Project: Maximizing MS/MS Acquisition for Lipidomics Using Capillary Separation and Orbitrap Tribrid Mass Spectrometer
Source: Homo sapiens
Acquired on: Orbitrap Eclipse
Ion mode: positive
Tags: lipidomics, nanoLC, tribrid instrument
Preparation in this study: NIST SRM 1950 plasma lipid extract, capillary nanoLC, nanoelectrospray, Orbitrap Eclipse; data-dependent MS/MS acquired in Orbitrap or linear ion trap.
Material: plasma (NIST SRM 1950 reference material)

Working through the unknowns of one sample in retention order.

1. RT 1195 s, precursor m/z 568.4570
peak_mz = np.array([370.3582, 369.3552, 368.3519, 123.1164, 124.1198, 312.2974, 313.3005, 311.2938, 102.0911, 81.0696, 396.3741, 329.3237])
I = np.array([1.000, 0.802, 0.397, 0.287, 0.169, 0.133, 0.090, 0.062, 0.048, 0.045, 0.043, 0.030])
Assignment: Tentative composition C33H62NO6+. Estimated probability 0.53.
Peaks: 370.3582 C27H46+•; 368.3519 C23H46NO2+; 311.2938 C20H39O2+; 123.1164 C9H15+; 81.0696 C6H9+

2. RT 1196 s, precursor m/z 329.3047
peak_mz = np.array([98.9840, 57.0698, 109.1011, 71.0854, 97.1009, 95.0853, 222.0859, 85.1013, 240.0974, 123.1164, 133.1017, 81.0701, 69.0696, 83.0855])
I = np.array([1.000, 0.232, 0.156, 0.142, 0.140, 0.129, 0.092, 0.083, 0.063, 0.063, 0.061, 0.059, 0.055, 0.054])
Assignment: Likely formula C20H40O3 ([M+H]+, ion C20H41O3+). Some main peaks are unassigned, so the spectrum may be mixed.

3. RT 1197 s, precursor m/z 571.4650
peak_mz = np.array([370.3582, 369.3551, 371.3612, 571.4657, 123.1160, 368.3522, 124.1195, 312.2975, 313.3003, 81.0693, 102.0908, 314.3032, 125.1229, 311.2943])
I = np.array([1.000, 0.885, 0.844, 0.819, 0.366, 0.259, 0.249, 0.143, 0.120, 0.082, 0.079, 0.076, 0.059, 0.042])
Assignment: Low-mass fragments fit 123.1160 C9H15+, 102.0908 C5H12NO+, 81.0693 C6H9+.

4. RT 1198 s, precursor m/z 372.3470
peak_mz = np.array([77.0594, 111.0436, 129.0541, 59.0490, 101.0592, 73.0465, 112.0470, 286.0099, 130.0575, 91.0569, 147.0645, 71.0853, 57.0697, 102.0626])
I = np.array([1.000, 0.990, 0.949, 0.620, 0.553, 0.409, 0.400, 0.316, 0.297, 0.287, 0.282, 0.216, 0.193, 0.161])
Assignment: Tentative composition C22H46NO3+. Estimated probability 0.79.
Peaks: 129.0541 C6H9O3+; 111.0436 C6H7O2+; 101.0592 C5H9O2+; 77.0594 C3H9O2+; 71.0853 C5H11+; 59.0490 C3H7O+; 57.0697 C4H9+

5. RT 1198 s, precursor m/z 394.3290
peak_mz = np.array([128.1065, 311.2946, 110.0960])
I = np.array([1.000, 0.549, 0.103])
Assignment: Tentative composition C22H45NNaO3+. This ion alone may not settle the call. Estimated probability 0.78.
Peaks: 311.2946 C20H39O2+ (C2H6NNaO lost); 128.1065 C7H14NO+; 110.0960 C7H12N+

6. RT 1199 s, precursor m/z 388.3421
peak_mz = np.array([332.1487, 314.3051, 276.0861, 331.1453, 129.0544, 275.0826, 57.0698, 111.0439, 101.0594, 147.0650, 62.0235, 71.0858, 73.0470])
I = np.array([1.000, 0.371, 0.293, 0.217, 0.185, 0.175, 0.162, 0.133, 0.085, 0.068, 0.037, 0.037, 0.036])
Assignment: Tentative composition C22H46NO4+. This spectrum alone may not be enough to confirm it.

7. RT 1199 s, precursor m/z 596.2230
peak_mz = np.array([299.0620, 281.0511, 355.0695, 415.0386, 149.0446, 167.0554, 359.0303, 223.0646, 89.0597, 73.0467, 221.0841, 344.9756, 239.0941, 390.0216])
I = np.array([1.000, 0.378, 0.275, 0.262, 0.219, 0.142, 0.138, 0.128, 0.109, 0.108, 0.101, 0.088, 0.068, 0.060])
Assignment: Low-mass fragments fit 89.0597 C4H9O2+.

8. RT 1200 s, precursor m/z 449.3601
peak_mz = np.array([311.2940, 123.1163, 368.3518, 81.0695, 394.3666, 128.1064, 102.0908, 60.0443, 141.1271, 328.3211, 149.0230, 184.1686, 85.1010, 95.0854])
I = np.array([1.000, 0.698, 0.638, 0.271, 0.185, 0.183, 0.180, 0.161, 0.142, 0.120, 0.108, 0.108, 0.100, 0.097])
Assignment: Likely formula C26H50O4 ([M+Na]+, ion C26H50NaO4+). Likely class: Fatty Acyls. This ion alone may not settle the call. Estimated probability 0.89.
Peaks: 311.2940 C20H39O2+; 141.1271 C9H17O+; 123.1163 C9H15+; 95.0854 C7H11+; 85.1010 C6H13+; 81.0695 C6H9+

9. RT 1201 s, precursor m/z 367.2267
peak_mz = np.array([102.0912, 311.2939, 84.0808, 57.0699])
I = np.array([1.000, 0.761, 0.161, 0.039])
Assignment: Low-mass fragments fit 102.0912 C5H12NO+, 84.0808 C5H10N+. Commonly read as 84.0808 (lysine or pipecolate immonium), though other structures fit.

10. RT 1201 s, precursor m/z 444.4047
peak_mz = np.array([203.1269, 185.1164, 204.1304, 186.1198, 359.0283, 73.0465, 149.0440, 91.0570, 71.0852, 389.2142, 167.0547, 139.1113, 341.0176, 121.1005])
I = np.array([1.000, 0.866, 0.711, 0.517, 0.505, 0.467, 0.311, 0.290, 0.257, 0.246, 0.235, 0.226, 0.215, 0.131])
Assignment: Likely formula C26H50O4 ([M+NH4]+, ion C26H54NO4+). Some main peaks are unassigned, so the spectrum may be mixed.

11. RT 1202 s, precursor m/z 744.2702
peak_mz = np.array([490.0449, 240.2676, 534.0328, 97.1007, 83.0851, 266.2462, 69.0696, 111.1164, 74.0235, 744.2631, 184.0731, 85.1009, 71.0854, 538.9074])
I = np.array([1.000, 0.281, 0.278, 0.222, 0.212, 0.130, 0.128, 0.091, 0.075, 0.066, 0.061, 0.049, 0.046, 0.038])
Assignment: Tentative composition C33H46NO18+. This scan alone may not settle the call. Estimated probability 0.80.
Peaks: 744.2631 precursor; 534.0328 C18H16NO18+; 490.0449 C17H16NO16+; 266.2462 C17H32NO+; 240.2676 C16H34N+; 111.1164 C8H15+; 97.1007 C7H13+; 85.1009 C6H13+; 83.0851 C6H11+; 71.0854 C5H11+; 69.0696 C5H9+

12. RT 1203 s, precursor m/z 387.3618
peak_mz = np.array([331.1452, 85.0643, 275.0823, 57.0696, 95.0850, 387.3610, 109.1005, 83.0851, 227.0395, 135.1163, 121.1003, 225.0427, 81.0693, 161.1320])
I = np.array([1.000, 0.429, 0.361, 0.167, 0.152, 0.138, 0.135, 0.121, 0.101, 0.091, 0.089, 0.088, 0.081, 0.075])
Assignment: Tentative composition C27H47O+.

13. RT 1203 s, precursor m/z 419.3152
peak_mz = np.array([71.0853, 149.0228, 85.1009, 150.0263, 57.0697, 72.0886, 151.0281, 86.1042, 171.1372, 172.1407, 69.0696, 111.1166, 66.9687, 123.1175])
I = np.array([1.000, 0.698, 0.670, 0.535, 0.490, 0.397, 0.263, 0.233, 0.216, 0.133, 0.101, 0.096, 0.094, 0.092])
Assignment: Candidate ion formulas, none certain: C26H43O4+ 0.51. Under C26H43O4+: assigned ions: 171.1372 C10H19O2+, 149.0228 C8H5O3+, 111.1166 C8H15+, 85.1009 C6H13+, 71.0853 C5H11+, 69.0696 C5H9+, 57.0697 C4H9+. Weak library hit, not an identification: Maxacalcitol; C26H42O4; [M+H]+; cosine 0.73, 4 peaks.

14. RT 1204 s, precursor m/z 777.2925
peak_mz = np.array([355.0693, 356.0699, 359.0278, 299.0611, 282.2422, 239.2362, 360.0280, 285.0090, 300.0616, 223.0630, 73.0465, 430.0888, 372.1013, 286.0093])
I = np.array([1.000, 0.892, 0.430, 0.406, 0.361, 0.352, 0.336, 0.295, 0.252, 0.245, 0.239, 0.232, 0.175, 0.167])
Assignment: Unknown.

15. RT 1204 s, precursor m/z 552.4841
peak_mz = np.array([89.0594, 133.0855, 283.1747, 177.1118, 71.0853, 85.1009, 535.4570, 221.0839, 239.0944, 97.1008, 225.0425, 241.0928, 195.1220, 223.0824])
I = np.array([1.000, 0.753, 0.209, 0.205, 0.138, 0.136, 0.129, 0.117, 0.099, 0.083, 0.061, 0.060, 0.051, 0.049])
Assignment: [M+NH4]+ of C30H62O7; a weak lead is CCCCCCCCCCCCCCCCCCOCCOCCOCCOCCOCCOCCO or something close to it. Likely class: Organooxygen compounds. Estimated probability 0.63.
Peaks: 535.4570 C30H63O7+ (NH3 lost); 283.1747 C12H27O7+; 195.1220 C8H19O5+; 97.1008 C7H13+; 85.1009 C6H13+; 71.0853 C5H11+
Candidates for C30H62O7 [M+NH4]+, with the chance of each: CCCCCCCCCCCCCCCCCCOCCOCCOCCOCCOCCOCCO, p=63%; something else, p=37%

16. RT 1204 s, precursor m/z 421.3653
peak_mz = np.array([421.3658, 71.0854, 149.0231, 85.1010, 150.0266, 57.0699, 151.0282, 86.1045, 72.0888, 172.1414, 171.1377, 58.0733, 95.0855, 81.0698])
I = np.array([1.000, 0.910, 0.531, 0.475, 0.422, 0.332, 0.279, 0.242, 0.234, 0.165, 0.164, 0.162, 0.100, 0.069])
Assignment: Low-mass fragments fit 171.1377 C10H19O2+, 95.0855 C7H11+, 85.1010 C6H13+, 81.0698 C6H9+, 71.0854 C5H11+, 57.0699 C4H9+.

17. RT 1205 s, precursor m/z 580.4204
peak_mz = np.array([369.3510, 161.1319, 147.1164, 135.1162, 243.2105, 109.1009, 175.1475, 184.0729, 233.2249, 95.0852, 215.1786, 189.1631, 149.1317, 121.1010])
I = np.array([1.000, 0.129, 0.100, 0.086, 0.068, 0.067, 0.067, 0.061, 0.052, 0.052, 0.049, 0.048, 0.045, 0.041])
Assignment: [M+NH4]+ of C33H54O7; a weak lead is Cholesterol glucosiduronate, CC(C)CCCC(C)C1CCC2C3CC=C4CC(OC5OC(C(=O)O)C(O)C(O)C5O)CCC4(C)C3CCC12C or something close to it. Likely class: Steroids and steroid derivatives. Estimated probability 0.52.
Peaks: 369.3510 C27H45+; 243.2105 C18H27+; 233.2249 C17H29+; 215.1786 C16H23+; 189.1631 C14H21+; 175.1475 C13H19+; 161.1319 C12H17+; 149.1317 C11H17+; 147.1164 C11H15+; 135.1162 C10H15+; 121.1010 C9H13+; 109.1009 C8H13+; 95.0852 C7H11+
Candidates for C33H54O7 [M+NH4]+, with the chance of each: Cholesterol glucosiduronate, CC(C)CCCC(C)C1CCC2C3CC=C4CC(OC5OC(C(=O)O)C(O)C(O)C5O)CCC4(C)C3CCC12C, p=26%; something else, p=74%

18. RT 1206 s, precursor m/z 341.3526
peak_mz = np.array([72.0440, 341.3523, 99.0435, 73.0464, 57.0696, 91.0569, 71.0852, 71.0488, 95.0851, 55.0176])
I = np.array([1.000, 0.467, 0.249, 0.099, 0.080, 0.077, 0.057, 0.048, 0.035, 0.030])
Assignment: Tentative composition C21H45N2O+. This spectrum alone may not be enough to confirm it. Estimated probability 0.50.
Peaks: 341.3523 precursor; 72.0440 C3H6NO+; 71.0852 C5H11+; 71.0488 C4H7O+; 57.0696 C4H9+
Candidates for C21H44N2O [M+H]+, with the chance of each: N-[3-(dimethylamino)propyl]hexadecanamide, CCCCCCCCCCCCCCCC(=O)NCCCN(C)C, p=34%; something else, p=66%

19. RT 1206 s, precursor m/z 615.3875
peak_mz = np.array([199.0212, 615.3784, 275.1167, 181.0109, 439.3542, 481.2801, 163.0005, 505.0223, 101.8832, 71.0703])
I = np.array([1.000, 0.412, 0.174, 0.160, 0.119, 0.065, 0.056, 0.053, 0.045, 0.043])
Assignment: Tentative composition C34H56NaO8+. Estimated probability 0.69.
Peaks: 615.3784 precursor; 439.3542 C28H48NaO2+; 199.0212 C6H8NaO6+; 181.0109 C6H6NaO5+; 163.0005 C6H4NaO4+

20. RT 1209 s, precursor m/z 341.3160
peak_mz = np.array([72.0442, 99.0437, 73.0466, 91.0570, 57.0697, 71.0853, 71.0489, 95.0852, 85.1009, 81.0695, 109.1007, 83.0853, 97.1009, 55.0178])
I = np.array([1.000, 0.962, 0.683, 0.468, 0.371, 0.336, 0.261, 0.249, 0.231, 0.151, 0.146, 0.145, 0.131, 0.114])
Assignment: Low-mass fragments fit 109.1007 C8H13+, 99.0437 C5H7O2+, 97.1009 C7H13+, 95.0852 C7H11+, 85.1009 C6H13+, 83.0853 C6H11+, 81.0695 C6H9+, 72.0442 C3H6NO+, 71.0853 C5H11+, 71.0489 C4H7O+, 57.0697 C4H9+, 55.0178 C3H3O+.

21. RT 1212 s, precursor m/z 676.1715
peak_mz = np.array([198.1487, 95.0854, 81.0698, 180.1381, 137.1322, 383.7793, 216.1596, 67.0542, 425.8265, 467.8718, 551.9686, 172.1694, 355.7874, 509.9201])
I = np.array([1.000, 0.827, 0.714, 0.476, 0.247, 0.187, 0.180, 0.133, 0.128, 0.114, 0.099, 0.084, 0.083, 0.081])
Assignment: Candidate ion formulas, none certain: C27H34NO19+ 0.85. Under C27H34NO19+: main product ions: 216.1596 C11H22NO3+, 198.1487 C11H20NO2+, 180.1381 C11H18NO+, 172.1694 C10H22NO+, 137.1322 C10H17+, 95.0854 C7H11+, 81.0698 C6H9+, 67.0542 C5H7+.

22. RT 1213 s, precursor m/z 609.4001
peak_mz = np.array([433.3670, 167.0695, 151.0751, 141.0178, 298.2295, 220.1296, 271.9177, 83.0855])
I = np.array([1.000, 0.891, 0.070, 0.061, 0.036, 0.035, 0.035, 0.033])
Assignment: Mass differences fit C6H8O6 to 433.3670. Low-mass fragments fit 151.0751 C9H11O2+, 141.0178 C6H5O4+.

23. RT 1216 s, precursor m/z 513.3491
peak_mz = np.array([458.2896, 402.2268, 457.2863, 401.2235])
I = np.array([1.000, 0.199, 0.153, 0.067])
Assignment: Tentative composition C32H50O3P+. This scan alone may not settle the call. Some main peaks are unassigned, so the spectrum may be mixed.

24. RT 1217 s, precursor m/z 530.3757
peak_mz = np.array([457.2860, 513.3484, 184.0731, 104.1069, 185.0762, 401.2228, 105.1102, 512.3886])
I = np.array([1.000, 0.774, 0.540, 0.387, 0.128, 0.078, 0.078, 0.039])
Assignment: Tentative composition C32H53NO3P+. This ion alone may not settle the call. Estimated probability 0.70.
Peaks: 513.3484 C32H50O3P+ (NH3 lost); 457.2860 C28H42O3P+ (C4H11N lost); 401.2228 C24H34O3P+

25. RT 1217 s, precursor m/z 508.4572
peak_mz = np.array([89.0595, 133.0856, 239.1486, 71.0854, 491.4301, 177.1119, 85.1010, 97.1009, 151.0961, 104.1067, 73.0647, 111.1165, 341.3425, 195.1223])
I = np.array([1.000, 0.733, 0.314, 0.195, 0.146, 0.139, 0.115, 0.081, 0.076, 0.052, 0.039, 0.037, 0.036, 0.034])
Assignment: [M+NH4]+ of C28H58O6; a weak lead is 2-[2-[2-[2-(2-octadecoxyethoxy)ethoxy]ethoxy]ethoxy]ethanol, CCCCCCCCCCCCCCCCCCOCCOCCOCCOCCOCCO or something close to it. Likely class: Organooxygen compounds. Estimated probability 0.59.
Peaks: 491.4301 C28H59O6+ (NH3 lost); 239.1486 C10H23O6+; 151.0961 C6H15O4+; 97.1009 C7H13+; 85.1010 C6H13+; 71.0854 C5H11+
Candidates for C28H58O6 [M+NH4]+, with the chance of each: 2-[2-[2-[2-(2-octadecoxyethoxy)ethoxy]ethoxy]ethoxy]ethanol, CCCCCCCCCCCCCCCCCCOCCOCCOCCOCCOCCO, p=59%; something else, p=41%

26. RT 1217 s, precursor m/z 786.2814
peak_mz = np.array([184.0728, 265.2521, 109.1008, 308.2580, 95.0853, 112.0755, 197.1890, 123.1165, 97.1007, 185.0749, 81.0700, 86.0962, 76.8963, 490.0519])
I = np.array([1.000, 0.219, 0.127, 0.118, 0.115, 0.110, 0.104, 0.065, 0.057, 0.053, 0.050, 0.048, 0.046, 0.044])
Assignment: Low-mass fragments fit 123.1165 C9H15+, 112.0755 C6H10NO+, 109.1008 C8H13+, 97.1007 C7H13+, 95.0853 C7H11+.

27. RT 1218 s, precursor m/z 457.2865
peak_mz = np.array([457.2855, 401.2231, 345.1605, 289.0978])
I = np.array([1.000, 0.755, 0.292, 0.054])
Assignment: Likely formula C28H41O3P ([M+H]+, ion C28H42O3P+). Estimated probability 0.71.
Peaks: 457.2855 precursor; 401.2231 C24H34O3P+ (C4H8 lost); 345.1605 C20H26O3P+; 289.0978 C16H18O3P+
Candidates for C28H41O3P [M+H]+, with the chance of each: CC(C)(C)c1cc(C(C)(C)C)c2op(O)oc3c(C(C)(C)C)cc(C(C)(C)C)cc3c2c1, p=27%; something else, p=73%

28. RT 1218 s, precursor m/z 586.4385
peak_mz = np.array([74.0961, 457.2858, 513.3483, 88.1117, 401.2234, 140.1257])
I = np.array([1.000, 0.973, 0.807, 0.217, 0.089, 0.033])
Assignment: Low-mass fragments fit 88.1117 C5H14N+, 74.0961 C4H12N+. Candidate ion formulas, none certain: C36H61NO3P+ 0.17.

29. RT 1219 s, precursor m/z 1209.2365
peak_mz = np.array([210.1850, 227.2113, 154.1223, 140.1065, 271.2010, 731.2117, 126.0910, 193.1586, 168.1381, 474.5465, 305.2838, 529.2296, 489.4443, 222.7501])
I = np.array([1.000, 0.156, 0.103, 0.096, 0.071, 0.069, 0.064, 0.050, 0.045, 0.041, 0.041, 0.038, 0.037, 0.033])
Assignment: Low-mass fragments fit 154.1223 C9H16NO+, 140.1065 C8H14NO+, 126.0910 C7H12NO+.
